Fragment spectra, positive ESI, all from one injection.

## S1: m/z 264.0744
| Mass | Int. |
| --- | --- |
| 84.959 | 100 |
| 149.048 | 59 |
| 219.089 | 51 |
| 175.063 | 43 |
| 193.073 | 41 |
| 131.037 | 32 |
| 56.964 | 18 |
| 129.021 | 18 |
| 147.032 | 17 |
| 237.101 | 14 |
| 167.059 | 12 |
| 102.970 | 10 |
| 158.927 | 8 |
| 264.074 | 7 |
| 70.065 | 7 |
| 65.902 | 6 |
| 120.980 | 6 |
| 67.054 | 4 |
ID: Reads as calcium adduct ion (CaC8H18NO6+). Observed at 711 s.

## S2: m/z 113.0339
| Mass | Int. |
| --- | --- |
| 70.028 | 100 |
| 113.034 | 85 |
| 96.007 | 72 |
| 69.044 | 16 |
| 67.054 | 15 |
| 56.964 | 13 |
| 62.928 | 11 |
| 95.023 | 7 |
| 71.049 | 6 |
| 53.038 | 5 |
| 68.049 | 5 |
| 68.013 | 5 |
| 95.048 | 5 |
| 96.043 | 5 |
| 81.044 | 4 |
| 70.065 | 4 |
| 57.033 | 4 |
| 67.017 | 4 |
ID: Tentatively Uracil, O=c1cc[nH]c(=O)[nH]1 (C4H4N2O2, [M+H]+). Class: Diazines. Observed at 711 s.
Peak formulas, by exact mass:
  m/z 57.033 C3H5O+ (loss of CN2O)
  m/z 68.013 C3H2NO+ (loss of CH3NO)
  m/z 69.044 C3H5N2+ (loss of CO2)
  m/z 70.028 C3H4NO+ (loss of HNCO)
  m/z 95.023 C4H3N2O+ (loss of H2O)
  m/z 96.007 C4H2NO2+ (loss of NH3)
  m/z 113.034 precursor
Structure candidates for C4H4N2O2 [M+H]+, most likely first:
  0.60 Uracil, O=c1cc[nH]c(=O)[nH]1
  0.40 something else

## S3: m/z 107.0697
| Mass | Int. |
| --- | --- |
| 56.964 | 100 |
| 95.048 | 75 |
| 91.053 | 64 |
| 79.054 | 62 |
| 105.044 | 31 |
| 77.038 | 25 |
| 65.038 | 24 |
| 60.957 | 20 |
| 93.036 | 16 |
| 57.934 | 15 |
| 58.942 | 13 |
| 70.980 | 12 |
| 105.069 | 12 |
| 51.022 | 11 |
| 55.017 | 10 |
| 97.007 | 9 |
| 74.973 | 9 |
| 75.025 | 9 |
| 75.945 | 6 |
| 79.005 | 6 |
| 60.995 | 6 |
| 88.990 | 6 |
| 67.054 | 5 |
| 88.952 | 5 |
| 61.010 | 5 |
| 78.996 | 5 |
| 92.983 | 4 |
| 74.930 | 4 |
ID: Tentative composition C4H11O3+. This spectrum alone may not be enough to confirm it. Some main peaks are unassigned, so the spectrum may be mixed. Observed at 712 s.

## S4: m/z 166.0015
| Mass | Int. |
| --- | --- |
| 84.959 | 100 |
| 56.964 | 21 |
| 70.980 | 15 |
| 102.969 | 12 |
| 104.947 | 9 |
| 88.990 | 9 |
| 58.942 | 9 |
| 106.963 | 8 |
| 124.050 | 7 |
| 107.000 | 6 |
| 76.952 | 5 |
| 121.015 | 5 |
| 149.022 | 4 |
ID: Reads as inorganic or metal-containing ion. Observed at 712 s.

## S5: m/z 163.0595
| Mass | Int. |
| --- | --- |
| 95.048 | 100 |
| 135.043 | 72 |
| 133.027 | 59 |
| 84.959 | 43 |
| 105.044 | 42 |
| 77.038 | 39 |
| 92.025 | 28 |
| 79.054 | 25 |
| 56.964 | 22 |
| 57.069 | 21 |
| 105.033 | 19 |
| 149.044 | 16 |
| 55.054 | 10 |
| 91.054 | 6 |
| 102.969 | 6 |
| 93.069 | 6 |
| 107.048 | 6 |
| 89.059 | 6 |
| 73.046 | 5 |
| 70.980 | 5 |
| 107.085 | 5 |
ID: Tentative composition C6H11O5+. Observed at 712 s.

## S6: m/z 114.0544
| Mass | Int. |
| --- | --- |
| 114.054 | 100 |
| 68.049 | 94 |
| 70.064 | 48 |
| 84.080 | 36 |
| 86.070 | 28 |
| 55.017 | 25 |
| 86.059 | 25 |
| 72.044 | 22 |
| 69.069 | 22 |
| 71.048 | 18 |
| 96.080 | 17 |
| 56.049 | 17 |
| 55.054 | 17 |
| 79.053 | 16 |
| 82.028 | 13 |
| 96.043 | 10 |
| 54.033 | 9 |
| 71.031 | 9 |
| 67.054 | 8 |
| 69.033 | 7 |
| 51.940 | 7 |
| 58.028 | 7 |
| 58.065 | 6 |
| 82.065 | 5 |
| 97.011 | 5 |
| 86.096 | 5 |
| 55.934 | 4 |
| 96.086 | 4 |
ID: Likely formula C5H7NO2 ([M+H]+, ion C5H8NO2+). Observed at 713 s.
Peak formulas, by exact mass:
  m/z 54.033 C3H4N+ (loss of C2H4O2)
  m/z 55.017 C3H3O+ (loss of C2H5NO)
  m/z 55.054 C4H7+ (loss of CHNO2)
  m/z 56.049 C3H6N+ (loss of C2H2O2)
  m/z 58.028 C2H4NO+ (loss of C3H4O)
  m/z 58.065 C3H8N+ (loss of C2O2)
  m/z 68.049 C4H6N+ (loss of CH2O2)
  m/z 69.033 C4H5O+ (loss of CH3NO)
  m/z 70.064 C4H8N+ (loss of CO2)
  m/z 71.048 C4H7O+ (loss of HNCO)
  m/z 72.044 C3H6NO+ (loss of C2H2O)
  m/z 82.028 C4H4NO+ (loss of CH4O)
  m/z 86.059 C4H8NO+ (loss of CO)
  m/z 96.043 C5H6NO+ (loss of H2O)
  m/z 114.054 precursor

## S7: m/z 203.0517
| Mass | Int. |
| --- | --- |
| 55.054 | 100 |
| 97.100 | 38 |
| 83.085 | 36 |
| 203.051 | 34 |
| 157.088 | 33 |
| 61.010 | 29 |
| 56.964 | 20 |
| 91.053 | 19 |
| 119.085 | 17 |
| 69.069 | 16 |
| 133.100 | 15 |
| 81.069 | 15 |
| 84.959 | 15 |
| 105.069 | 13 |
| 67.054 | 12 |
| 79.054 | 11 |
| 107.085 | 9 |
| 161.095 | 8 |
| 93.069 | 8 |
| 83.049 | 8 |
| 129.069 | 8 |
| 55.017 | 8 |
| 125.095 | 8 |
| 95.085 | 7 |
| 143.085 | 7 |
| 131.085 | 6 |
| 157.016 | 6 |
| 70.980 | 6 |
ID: Tentative composition C6H12NaO6+. Observed at 713 s.

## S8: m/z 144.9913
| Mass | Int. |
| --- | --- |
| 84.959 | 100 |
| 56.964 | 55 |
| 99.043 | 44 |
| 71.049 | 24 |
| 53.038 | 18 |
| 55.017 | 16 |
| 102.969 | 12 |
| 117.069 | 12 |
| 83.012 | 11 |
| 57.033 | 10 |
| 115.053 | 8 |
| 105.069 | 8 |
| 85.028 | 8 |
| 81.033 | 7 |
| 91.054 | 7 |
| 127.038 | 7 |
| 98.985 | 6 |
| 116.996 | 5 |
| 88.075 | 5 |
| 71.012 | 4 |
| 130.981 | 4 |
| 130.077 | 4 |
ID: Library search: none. No formula scored well. Small ions: 83.012 C4H3O2+. Observed at 714 s.

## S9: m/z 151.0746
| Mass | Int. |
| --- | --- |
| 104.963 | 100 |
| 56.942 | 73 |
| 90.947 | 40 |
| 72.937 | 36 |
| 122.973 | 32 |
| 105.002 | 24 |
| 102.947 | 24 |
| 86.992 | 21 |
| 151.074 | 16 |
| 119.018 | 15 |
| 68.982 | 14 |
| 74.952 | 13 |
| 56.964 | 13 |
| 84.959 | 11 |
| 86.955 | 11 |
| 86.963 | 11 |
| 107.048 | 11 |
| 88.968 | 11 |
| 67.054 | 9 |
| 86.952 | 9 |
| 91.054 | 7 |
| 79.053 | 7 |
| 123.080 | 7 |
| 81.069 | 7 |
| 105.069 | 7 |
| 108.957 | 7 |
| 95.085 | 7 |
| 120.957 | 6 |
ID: Tentative composition C9H11O2+. This spectrum alone may not be enough to confirm it. Some main peaks are unassigned, so the spectrum may be mixed. Observed at 714 s.

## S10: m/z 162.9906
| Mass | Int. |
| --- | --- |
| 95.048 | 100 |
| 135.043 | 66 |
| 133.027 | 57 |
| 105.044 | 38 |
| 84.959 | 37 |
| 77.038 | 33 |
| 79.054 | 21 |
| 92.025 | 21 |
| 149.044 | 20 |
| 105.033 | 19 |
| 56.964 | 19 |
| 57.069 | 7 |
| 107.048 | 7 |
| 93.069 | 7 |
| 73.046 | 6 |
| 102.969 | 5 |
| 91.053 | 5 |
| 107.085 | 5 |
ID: Reads as calcium adduct ion (CaC3H7O5+). Observed at 714 s.

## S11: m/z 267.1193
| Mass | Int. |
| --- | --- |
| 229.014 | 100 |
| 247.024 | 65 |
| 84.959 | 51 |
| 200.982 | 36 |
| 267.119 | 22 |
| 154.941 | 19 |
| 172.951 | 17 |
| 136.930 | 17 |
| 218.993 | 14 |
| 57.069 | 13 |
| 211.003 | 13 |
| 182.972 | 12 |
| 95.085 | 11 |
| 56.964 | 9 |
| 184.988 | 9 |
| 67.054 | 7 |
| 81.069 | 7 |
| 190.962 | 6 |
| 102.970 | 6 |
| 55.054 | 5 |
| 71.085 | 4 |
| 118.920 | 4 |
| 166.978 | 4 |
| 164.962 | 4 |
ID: Ion formula C12H20NaO5+; adduct and structure open. Another ion of the same compound would help confirm this. Some main peaks are unassigned, so the spectrum may be mixed. Observed at 714 s.

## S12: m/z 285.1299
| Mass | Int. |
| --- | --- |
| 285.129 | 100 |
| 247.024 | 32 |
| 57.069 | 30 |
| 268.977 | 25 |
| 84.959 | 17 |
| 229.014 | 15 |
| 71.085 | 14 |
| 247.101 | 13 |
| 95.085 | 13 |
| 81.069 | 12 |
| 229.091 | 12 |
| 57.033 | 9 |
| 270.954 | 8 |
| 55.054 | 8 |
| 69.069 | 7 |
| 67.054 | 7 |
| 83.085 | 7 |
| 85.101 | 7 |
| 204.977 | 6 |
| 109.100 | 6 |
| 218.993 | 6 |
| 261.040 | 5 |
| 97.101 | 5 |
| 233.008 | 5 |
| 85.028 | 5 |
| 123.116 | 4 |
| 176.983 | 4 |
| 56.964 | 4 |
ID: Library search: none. No formula scored well. Small ions: 123.116 C9H15+, 109.100 C8H13+, 97.101 C7H13+, 95.085 C7H11+, 85.101 C6H13+, 85.028 C4H5O2+, 83.085 C6H11+, 81.069 C6H9+, 71.085 C5H11+, 69.069 C5H9+, 67.054 C5H7+, 57.069 C4H9+, 57.033 C3H5O+, 55.054 C4H7+. Observed at 715 s.

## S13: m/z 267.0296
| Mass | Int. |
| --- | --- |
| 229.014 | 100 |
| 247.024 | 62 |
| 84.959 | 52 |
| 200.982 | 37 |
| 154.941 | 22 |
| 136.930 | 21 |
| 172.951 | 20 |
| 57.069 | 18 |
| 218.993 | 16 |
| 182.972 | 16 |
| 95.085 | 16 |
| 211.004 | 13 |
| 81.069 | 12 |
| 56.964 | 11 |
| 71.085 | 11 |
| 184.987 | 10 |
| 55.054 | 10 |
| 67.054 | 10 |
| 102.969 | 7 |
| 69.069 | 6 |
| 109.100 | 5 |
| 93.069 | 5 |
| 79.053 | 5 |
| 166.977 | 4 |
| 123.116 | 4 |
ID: Reads as metal adduct ion. Observed at 715 s.

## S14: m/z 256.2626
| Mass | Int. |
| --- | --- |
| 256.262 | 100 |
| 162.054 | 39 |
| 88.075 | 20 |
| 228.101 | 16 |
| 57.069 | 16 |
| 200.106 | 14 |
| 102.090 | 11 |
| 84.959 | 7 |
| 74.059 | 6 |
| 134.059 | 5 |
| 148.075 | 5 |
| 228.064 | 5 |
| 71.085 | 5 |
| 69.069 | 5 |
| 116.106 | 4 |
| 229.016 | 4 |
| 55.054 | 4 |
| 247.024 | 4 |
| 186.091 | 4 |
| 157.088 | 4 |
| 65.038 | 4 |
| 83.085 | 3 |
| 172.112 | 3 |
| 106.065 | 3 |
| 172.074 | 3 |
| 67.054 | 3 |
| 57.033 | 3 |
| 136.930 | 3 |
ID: Ion formula C16H34NO+; adduct and structure open. Observed at 716 s.

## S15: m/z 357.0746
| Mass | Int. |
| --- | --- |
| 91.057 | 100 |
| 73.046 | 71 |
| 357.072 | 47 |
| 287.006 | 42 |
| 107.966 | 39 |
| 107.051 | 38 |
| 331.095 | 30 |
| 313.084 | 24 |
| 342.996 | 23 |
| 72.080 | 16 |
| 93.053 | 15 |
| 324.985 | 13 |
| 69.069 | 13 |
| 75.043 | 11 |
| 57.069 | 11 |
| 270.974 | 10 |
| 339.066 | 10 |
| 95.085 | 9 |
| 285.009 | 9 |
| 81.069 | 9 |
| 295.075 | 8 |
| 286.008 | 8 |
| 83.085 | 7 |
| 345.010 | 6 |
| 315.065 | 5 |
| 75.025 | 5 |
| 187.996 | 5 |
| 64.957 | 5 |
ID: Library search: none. No formula scored well. Losses from the precursor: CO2 to 313.084. Small ions: 95.085 C7H11+, 93.053 C3H9O3+, 83.085 C6H11+, 81.069 C6H9+, 75.043 C3H7O2+, 72.080 C4H10N+, 69.069 C5H9+, 57.069 C4H9+. Observed at 716 s.

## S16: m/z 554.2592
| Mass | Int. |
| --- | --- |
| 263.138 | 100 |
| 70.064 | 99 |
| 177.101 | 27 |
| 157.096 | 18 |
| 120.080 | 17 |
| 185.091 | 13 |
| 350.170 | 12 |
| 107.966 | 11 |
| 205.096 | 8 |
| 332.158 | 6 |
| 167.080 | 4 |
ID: Likely NCC(=O)NC(Cc1ccccc1)C(=O)NC(CO)C(=O)N1CCCC1C(=O)NC(Cc1ccccc1)C(=O)O or a close isomer (C28H35N5O7, [M+H]+). Class: Polypeptides. Observed at 716 s.
Peak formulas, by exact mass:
  m/z 70.064 C4H8N+
  m/z 120.080 C8H10N+
  m/z 157.096 C7H13N2O2+
  m/z 167.080 C8H11N2O2+
  m/z 177.101 C10H13N2O+
  m/z 185.091 C8H13N2O3+
  m/z 205.096 C11H13N2O2+
  m/z 263.138 C14H19N2O3+
  m/z 332.158 C17H22N3O4+
Structure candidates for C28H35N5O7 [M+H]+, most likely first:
  0.75 NCC(=O)NC(Cc1ccccc1)C(=O)NC(CO)C(=O)N1CCCC1C(=O)NC(Cc1ccccc1)C(=O)O
  0.25 something else

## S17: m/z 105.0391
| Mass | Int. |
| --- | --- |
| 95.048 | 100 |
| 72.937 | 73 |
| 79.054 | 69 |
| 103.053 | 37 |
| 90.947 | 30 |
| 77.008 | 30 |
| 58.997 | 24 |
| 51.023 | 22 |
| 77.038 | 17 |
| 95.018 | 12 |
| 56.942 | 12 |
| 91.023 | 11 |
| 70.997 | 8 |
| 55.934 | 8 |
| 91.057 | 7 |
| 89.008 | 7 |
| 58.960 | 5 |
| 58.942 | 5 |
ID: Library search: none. No formula scored well. Losses from the precursor: C2H4 to 77.008, C2H6O to 58.997. Observed at 716 s.

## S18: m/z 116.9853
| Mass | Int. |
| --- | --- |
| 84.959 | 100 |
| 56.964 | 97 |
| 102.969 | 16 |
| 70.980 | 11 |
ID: Reads as inorganic or metal-containing ion. Observed at 717 s.

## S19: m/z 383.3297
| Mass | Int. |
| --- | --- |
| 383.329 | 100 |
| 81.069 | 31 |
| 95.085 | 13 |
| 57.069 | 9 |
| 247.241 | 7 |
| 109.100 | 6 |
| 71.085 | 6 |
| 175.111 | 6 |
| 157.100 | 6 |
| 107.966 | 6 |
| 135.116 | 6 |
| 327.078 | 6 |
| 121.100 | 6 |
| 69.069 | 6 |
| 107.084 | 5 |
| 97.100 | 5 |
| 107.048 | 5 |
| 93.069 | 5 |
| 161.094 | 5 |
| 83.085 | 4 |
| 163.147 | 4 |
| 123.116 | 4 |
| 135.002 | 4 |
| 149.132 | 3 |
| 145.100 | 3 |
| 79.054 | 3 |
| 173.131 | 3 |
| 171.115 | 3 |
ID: [M+H]+ of C27H42O; a weak lead is 3,5-cholestadien-7-one, CC(C)CCCC(C)C1CCC2C3C(=O)C=C4C=CCCC4(C)C3CCC12C or something close to it. Class: Steroids and steroid derivatives. Observed at 717 s.
Peak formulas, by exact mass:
  m/z 57.069 C4H9+
  m/z 69.069 C5H9+
  m/z 71.085 C5H11+
  m/z 79.054 C6H7+
  m/z 81.069 C6H9+
  m/z 83.085 C6H11+
  m/z 93.069 C7H9+
  m/z 95.085 C7H11+
  m/z 97.100 C7H13+
  m/z 107.048 C7H7O+
  m/z 107.084 C8H11+
  m/z 109.100 C8H13+
  m/z 121.100 C9H13+
  m/z 123.116 C9H15+
  m/z 135.116 C10H15+
  m/z 145.100 C11H13+
  m/z 149.132 C11H17+
  m/z 157.100 C12H13+
  m/z 161.094 C11H13O+
  m/z 163.147 C12H19+
  m/z 171.115 C13H15+
  m/z 173.131 C13H17+
  m/z 175.111 C12H15O+
  m/z 247.241 C18H31+
  m/z 383.329 precursor
Structure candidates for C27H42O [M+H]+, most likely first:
  0.41 3,5-cholestadien-7-one, CC(C)CCCC(C)C1CCC2C3C(=O)C=C4C=CCCC4(C)C3CCC12C
  0.20 CC(C)CCCC(C)C1CCC2C3=CC=C4CC(=O)CCC4(C)C3CCC21C
  0.06 CC(C)CCCC(C)C1CCC2C3=CC(=O)C4CC=CCC4(C)C3CCC21C
  0.33 something else

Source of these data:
Sample origin: Homo sapiens
Mass spectrometer: Orbitrap Fusion Lumos
Study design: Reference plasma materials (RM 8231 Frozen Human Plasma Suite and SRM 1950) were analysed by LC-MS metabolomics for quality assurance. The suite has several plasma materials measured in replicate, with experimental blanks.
Group: suite 1 material B
Material: plasma (NIST RM 8231 suite)
Extract: cold ethanol protein precipitation
Method: C18 HSS T3, positive mode
Title: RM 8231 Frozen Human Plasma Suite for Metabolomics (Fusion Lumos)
